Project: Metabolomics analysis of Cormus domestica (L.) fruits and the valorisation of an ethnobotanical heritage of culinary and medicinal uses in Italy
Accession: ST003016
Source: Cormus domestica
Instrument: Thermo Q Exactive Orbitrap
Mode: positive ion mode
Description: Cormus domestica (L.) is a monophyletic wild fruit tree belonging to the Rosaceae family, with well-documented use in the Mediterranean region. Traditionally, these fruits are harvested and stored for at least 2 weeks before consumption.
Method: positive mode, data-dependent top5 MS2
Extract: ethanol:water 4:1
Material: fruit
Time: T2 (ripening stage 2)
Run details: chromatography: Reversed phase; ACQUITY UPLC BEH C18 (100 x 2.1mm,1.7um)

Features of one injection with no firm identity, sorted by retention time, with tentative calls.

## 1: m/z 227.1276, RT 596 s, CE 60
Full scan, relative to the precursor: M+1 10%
**strong** 56.9650 77.0386 [C6H5+ (loss of C6H14O4)] 89.0598 [C4H9O2+ (loss of C8H10O2)] 90.9767 91.0543 [C7H7+ (loss of C5H12O4)] 93.0700 [C7H9+ (loss of C5H10O4)] 95.0492 [C6H7O+ (loss of C6H12O3)] 103.0543 [C8H7+ (loss of C4H12O4)] 105.0448 121.0649 [C8H9O+ (loss of C4H10O3)]
Best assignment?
C12H19O4+; most likely C12H18O4 as [M+H]+. No structure assigned. Likely class: Phenol ethers.
Candidates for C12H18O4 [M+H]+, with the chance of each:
- 2-[2-(2-phenoxyethoxy)ethoxy]ethanol, OCCOCCOCCOc1ccccc1, p=0.48
- none of these, p=0.52

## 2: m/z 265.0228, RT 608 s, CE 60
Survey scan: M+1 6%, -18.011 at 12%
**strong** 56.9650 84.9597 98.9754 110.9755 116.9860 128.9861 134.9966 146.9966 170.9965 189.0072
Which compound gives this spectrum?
Probably not a sample metabolite as such: calcium adduct ion, CaC7H13O8+.

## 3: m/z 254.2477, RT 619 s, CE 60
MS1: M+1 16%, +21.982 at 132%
**strong** 55.0544 [C4H7+ (loss of C12H25NO)] 57.0700 [C4H9+ (loss of C12H23NO)] 67.0542 [C5H7+ (loss of C11H25NO)] 69.0699 [C5H9+ (loss of C11H23NO)] 81.0699 [C6H9+ (loss of C10H23NO)] 83.0855 [C6H11+ (loss of C10H21NO)] 93.0699 [C7H9+ (loss of C9H23NO)] 95.0855 [C7H11+ (loss of C9H21NO)] 97.1012 [C7H13+ (loss of C9H19NO)] 254.2479 [C16H32NO+ (precursor)]
What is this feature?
A weak lead: FA 16:1 amide, C16H31NO, [M+H]+.

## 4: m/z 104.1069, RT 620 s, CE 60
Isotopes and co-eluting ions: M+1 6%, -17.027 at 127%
**strong** 60.0809 [C3H10N+ (loss of C2H4O)] 104.1071 [C5H14NO+ (precursor)]
**weak** 58.0653 [C3H8N+ (loss of C2H6O)] 59.0731
What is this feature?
Tentatively Choline, C[N+](C)(C)CCO (C5H14NO, [M]+). Likely class: Organonitrogen compounds.
Candidates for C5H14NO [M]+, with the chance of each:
- Choline, C[N+](C)(C)CCO, p=0.69
- none of these, p=0.31

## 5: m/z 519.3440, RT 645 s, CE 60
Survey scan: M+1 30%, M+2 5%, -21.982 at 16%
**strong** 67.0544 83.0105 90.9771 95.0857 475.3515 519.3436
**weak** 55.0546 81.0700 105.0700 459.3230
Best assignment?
Mass differences fit C2H4O2 to 459.3230. Small ions: 105.0700 C8H9+, 95.0857 C7H11+, 81.0700 C6H9+, 67.0544 C5H7+, 55.0546 C4H7+. Formula: undetermined. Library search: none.

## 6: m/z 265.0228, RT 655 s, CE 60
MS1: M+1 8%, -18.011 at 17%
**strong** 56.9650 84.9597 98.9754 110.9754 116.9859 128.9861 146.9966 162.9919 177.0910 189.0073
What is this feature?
Probably not a sample metabolite as such: calcium adduct ion, CaC7H13O8+.

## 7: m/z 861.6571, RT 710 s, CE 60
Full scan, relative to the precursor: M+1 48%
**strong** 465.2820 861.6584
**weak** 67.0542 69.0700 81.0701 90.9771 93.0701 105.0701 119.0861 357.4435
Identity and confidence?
Small ions: 105.0701 C8H9+, 93.0701 C7H9+, 81.0701 C6H9+, 69.0700 C5H9+, 67.0542 C5H7+. Formula: undetermined. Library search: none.

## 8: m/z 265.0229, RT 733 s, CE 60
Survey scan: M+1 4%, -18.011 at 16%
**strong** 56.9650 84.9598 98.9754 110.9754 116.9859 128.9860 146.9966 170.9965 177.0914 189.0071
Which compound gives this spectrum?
Probably not a sample metabolite as such: calcium adduct ion, CaC7H13O8+.

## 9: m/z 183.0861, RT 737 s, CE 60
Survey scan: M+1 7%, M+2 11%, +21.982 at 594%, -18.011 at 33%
**strong** 57.0337 [C3H5O+ (loss of C3H10O5)] 61.0286 [C2H5O2+ (loss of C4H10O4)] 69.0336 [C4H5O+ (loss of C2H10O5)] 83.0492 [C5H7O+ (loss of CH8O5)] 84.9597 85.0285 [C4H5O2+ (loss of C2H10O4)] 86.9559 86.9639 111.0442 [C6H7O2+ (loss of H8O4)] 129.0548 [C6H9O3+ (loss of 3 H2O)]
What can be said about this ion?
[M+H]+ of C6H14O6; probably Mannitol, OCC(O)C(O)C(O)C(O)CO or a near isomer.
Candidates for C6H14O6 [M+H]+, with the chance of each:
- Mannitol, OCC(O)C(O)C(O)C(O)CO, p=0.77
- none of these, p=0.23

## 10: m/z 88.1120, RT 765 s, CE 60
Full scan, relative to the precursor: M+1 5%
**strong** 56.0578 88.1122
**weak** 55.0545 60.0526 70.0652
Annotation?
Best ion formula, uncertain: C5H14N+.

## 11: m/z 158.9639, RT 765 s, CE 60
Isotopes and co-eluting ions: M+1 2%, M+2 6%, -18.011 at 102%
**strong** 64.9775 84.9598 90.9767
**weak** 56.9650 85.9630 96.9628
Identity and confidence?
Reads as inorganic or metal-containing ion.

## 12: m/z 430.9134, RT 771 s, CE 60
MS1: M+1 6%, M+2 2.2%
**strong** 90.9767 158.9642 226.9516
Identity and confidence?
Probably not a sample metabolite as such: salt cluster ion, C6H6O12Na7+.

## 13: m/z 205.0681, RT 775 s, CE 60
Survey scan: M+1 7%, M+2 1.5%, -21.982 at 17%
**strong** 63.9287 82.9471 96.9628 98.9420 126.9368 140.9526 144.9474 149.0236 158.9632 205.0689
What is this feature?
The ion is C6H14NaO6+. This ion alone may not settle the call. Much of the strong signal is not assigned to this ion.

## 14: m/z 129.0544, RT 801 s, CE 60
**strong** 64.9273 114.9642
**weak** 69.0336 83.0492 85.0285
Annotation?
Best ion formula, uncertain: C6H9O3+. Much of the strong signal is not assigned to this ion. The spectrum may be mixed.

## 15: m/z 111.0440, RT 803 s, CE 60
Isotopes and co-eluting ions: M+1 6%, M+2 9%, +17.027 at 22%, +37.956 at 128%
**strong** 55.0545 [C4H7+ (loss of C2O2)] 65.0386 [C5H5+ (loss of CH2O2)] 69.0699 83.0491 [C5H7O+ (loss of CO)] 95.0128 [C5H3O2+ (loss of CH4)] 96.0205 [C5H4O2+•] 97.0078 111.0442 [C6H7O2+ (precursor)]
**weak** 68.0257 78.9978
Best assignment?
C6H7O2+; most likely C6H6O2 as [M+H]+. No structure assigned.
Candidates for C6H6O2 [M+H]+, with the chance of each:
- 2-Acetylfuran, CC(=O)c1ccco1, p=0.12
- Hydroquinone, Oc1ccc(O)cc1, p=0.06
- Resorcinol, Oc1cccc(O)c1, p=0.06
- Catechol, Oc1ccccc1O, p=0.04
- none of these, p=0.72

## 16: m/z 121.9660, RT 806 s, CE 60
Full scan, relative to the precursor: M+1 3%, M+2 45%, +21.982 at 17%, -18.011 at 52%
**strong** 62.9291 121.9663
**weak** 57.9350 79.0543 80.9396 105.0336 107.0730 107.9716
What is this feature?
Reads as inorganic or metal-containing ion.

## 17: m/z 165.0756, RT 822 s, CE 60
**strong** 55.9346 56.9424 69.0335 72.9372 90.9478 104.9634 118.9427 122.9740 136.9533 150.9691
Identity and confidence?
C6H13O5+; most likely C6H12O5 as [M+H]+. No structure assigned. Much of the strong signal is not assigned to this ion. The spectrum may be mixed.
